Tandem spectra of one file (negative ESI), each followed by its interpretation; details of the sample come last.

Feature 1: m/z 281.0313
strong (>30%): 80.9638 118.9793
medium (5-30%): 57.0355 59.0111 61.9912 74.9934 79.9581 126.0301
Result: Neutral losses: C6H10O5 to 118.9793. Fragments with one fitting formula: 57.0355 C3H5O-. Ranked ion formulas (unconfirmed): C9H13O8S- 0.20. The spectrum may be mixed. Observed at 213 s. Energy setting: 30.

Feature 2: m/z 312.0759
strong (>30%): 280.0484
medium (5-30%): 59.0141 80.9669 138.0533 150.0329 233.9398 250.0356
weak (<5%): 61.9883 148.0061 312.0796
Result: Ion C10H18NO8S-, likely [M-H]- of C10H19NO8S; structure open. Observed at 219 s. Energy setting: 30.
Annotated peaks: 59.0141 = C2H3O2-; 148.0061 = C4H6NO3S-; 250.0356 = C8H12NO6S-; 280.0484 = C9H14NO7S-

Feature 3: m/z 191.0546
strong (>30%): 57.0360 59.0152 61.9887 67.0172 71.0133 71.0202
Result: Tentative composition C7H11O6-. Observed at 210 s. Energy setting: 30.
Annotated peaks: 57.0360 = C3H5O-; 59.0152 = C2H3O2-; 67.0172 = C4H3O-; 71.0133 = C3H3O2-

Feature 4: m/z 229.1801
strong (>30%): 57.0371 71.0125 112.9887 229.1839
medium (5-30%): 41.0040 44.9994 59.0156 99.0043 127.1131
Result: Composition C13H25O3-; not identified further. This scan alone may not settle the call. Much of the strong signal is not assigned to this ion. Observed at 200 s. Energy setting: 30.

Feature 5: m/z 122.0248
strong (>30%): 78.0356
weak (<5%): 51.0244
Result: Tentatively nicotinic acid, O=C(O)c1cccnc1 (C6H5NO2, [M-H]-). Observed at 204 s. Energy setting: 30.
Ranked candidates for C6H5NO2 [M-H]-: nicotinic acid, O=C(O)c1cccnc1: 0.52; Isonicotinic acid, O=C(O)c1ccncc1: 0.16; 5-cyanopent-2-ynoic acid, N#CCCC#CC(=O)O: 0.05; other: 0.27
Annotated peaks: 78.0356 = C5H4N-

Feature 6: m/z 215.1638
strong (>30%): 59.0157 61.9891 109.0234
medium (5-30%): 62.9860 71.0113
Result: Tentative composition C12H23O3-. Much of the strong signal is not assigned to this ion. The spectrum may be mixed. Observed at 210 s. Energy setting: 30.

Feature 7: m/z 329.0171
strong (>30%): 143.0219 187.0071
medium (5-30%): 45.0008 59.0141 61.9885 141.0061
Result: Fragments with one fitting formula: 59.0141 C2H3O2-. Ranked ion formulas (unconfirmed): C12H7F2N2O7- 0.23. Observed at 219 s. Energy setting: 30.

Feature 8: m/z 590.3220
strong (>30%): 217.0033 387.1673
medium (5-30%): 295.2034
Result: Tentative composition C26H54ClNO9P-. Another ion of the same compound would help confirm this. The spectrum may be mixed. Observed at 200 s. Energy setting: 30.
Annotated peaks: 387.1673 = C16H33ClO6P-

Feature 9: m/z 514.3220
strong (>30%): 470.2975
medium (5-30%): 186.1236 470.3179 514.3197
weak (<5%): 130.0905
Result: Ranked ion formulas (unconfirmed): C27H49NO6P- 0.22. Observed at 211 s. Energy setting: 30.

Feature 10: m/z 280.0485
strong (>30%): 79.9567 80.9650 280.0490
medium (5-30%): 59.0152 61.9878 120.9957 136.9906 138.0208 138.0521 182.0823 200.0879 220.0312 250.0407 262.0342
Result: Tentative composition C9H14NO7S-. Observed at 215 s. Energy setting: 30.
Annotated peaks: 59.0152 = C2H3O2-; 80.9650 = HO3S-; 120.9957 = C3H5O3S-; 136.9906 = C3H5O4S-; 182.0823 = C9H12NO3-; 250.0407 = C8H12NO6S-; 280.0490 = C9H14NO7S- (precursor)

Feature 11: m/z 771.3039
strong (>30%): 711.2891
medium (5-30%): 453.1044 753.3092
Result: Tentative composition C36H51O18-. Another ion of the same compound would help confirm this. Observed at 210 s. Energy setting: 30.
Annotated peaks: 711.2891 = C34H47O16-

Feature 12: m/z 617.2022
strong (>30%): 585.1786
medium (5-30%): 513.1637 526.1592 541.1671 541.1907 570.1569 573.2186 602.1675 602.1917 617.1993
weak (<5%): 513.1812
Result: Neutral losses: CH4O to 585.1786, CO2 to 573.2186. Ranked ion formulas (unconfirmed): C22H37N2O18- 0.33. Observed at 208 s. Energy setting: 30.

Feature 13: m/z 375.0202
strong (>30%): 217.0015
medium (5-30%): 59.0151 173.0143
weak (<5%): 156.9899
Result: Ion C8H14F3O11S-, likely [M+CF3COO]- of C6H14O9S; structure open. Another ion of the same compound would help confirm this. Observed at 208 s. Energy setting: 30.
Annotated peaks: 59.0151 = C2H3O2-

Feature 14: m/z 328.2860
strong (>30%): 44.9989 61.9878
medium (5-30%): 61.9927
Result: Tentative composition C19H38NO3-. Observed at 201 s. Energy setting: 30.
Annotated peaks: 44.9989 = CHO2-

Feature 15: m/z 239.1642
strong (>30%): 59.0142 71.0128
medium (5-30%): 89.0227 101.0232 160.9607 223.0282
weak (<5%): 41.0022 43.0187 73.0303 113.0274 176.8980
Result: Tentative composition C14H23O3-. The spectrum may be mixed. Observed at 201 s. Energy setting: 30.
Annotated peaks: 59.0142 = C2H3O2-; 71.0128 = C3H3O2-; 73.0303 = C3H5O2-; 89.0227 = C3H5O3-; 101.0232 = C4H5O3-

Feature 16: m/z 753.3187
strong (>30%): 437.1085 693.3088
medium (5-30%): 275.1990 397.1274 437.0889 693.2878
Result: Ranked ion formulas (unconfirmed): C33H53O19- 0.38. Observed at 210 s. Energy setting: 30.

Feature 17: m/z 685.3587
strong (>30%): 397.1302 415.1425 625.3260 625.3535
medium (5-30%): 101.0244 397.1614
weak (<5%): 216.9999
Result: Tentative composition C31H57O16-. Another ion of the same compound would help confirm this. Observed at 210 s. Energy setting: 30.
Annotated peaks: 101.0244 = C4H5O3-; 397.1302 = C15H25O12-; 415.1425 = C15H27O13-

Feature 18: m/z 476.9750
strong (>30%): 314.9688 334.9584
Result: Likely inorganic or metal-containing ion. This scan alone may not settle the call. Observed at 203 s. Energy setting: 30.

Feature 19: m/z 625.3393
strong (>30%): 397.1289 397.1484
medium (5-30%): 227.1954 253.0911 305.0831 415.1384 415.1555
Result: Tentative composition C29H53O14-. This scan alone may not settle the call. Much of the strong signal is not assigned to this ion. Observed at 210 s. Energy setting: 30.

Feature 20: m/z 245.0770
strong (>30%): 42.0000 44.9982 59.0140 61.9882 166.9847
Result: Tentative composition C9H13N2O6-. The spectrum may be mixed. Observed at 202 s. Energy setting: 30.
Annotated peaks: 42.0000 = CNO-; 44.9982 = CHO2-; 59.0140 = C2H3O2-

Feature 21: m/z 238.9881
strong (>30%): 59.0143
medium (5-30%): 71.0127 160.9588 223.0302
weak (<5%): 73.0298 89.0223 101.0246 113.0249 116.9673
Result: Fragments with one fitting formula: 71.0127 C3H3O2-, 59.0143 C2H3O2-. Ranked ion formulas (unconfirmed): C5H8N2O5PS- 0.21. The spectrum may be mixed. Observed at 203 s. Energy setting: 30.

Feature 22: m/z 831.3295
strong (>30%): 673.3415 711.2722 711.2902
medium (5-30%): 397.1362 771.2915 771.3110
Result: Tentative composition C38H55O20-. Observed at 207 s. Energy setting: 30.
Annotated peaks: 397.1362 = C15H25O12-; 711.2902 = C34H47O16-; 771.3110 = C36H51O18-

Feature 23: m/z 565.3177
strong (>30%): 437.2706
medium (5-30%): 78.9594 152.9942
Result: Tentative composition C27H49O12-. Another ion of the same compound would help confirm this. Observed at 221 s. Energy setting: 30.
Annotated peaks: 437.2706 = C21H41O9-

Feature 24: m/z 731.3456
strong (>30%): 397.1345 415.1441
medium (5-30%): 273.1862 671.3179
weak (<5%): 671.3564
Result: Tentative composition C35H55O16-. Observed at 210 s. Energy setting: 30.
Annotated peaks: 273.1862 = C18H25O2-; 397.1345 = C15H25O12-; 415.1441 = C15H27O13-

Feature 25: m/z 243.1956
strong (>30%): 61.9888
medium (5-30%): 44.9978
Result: Composition C14H27O3-; not identified further. This scan alone may not settle the call. Much of the strong signal is not assigned to this ion. The spectrum may be mixed. Observed at 200 s. Energy setting: 30.

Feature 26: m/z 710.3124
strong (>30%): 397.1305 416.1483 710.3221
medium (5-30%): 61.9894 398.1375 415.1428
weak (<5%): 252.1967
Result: Ranked ion formulas (unconfirmed): C45H44NO7- 0.12. Observed at 208 s. Energy setting: 30.

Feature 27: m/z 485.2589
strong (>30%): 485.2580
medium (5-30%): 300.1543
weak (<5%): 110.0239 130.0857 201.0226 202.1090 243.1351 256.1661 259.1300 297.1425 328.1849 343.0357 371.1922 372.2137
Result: Tentative composition C22H37N4O8-. Observed at 213 s. Energy setting: 30.
Annotated peaks: 110.0239 = C5H4NO2-; 202.1090 = C9H16NO4-; 243.1351 = C11H19N2O4-; 256.1661 = C12H22N3O3-; 259.1300 = C11H19N2O5-; 300.1543 = C13H22N3O5-; 328.1849 = C15H26N3O5-; 371.1922 = C16H27N4O6-; 372.2137 = C17H30N3O6-; 485.2580 = C22H37N4O8- (precursor)

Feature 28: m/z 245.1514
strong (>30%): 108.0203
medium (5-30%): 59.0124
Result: Ion C11H21N2O4-, likely [M-H]- of C11H22N2O4; structure open. This scan alone may not settle the call. The spectrum may be mixed. Observed at 206 s. Energy setting: 30.
Annotated peaks: 59.0124 = C2H3O2-

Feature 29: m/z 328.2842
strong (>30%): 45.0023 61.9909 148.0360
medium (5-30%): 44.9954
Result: Tentative composition C19H38NO3-. Much of the strong signal is not assigned to this ion. Observed at 201 s. Energy setting: 30.

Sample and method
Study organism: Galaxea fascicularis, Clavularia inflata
Instrument: ABI Sciex 6600 TripleTOF
Preparation in this study: Frozen holobiont ground, extracted with methanol/acetonitrile/water (2:2:1), dried, reconstituted in acetonitrile/water; HILIC (BEH Amide) LC-MS/MS on TripleTOF 6600, IDA, positive and negative modes.
Study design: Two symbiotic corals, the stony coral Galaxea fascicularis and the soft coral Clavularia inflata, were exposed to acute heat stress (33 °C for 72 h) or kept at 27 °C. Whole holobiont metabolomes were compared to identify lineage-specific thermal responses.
Material: whole coral holobiont
Method: HILIC, negative mode
Treatment: control (27 °C)
Time: 72 h
Data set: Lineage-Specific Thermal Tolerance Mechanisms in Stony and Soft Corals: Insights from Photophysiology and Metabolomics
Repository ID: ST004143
